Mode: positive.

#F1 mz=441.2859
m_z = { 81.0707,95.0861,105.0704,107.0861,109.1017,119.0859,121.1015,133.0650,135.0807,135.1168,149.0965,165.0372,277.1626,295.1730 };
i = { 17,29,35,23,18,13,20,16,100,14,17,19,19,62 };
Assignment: By mass alone: 149.0965 C10H13O+, 135.1168 C10H15+, 135.0807 C9H11O+, 121.1015 C9H13+, 119.0859 C9H11+, 109.1017 C8H13+, 107.0861 C8H11+, 105.0704 C8H9+, 95.0861 C7H11+. CE 27.5.

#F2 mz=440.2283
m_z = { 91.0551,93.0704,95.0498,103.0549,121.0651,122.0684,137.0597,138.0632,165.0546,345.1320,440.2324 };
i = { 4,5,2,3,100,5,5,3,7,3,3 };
label = ["","C7H9+","","","C8H9O+","","C8H9O2+","","C9H9O3+","","C22H34NO8+ (precursor)"]
Assignment: Ion C22H34NO8+, likely [M+NH4]+ of C22H30O8; structure open. Confidence 0.85. CE 27.5.

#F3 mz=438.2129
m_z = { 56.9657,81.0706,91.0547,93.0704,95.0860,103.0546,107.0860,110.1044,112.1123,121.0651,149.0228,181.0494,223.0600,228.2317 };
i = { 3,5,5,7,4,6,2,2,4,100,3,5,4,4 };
label = ["","C6H9+","C7H7+","C7H9+","","C8H7+","","","","C8H9O+","","C9H9O4+","C11H11O5+",""]
Assignment: Best ion formula, uncertain: C22H32NO8+. Confidence 0.58. CE 27.5.

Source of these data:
Organism listed for the study: Osmanthus fragrans
Acquired on: Q Exactive
Dataset: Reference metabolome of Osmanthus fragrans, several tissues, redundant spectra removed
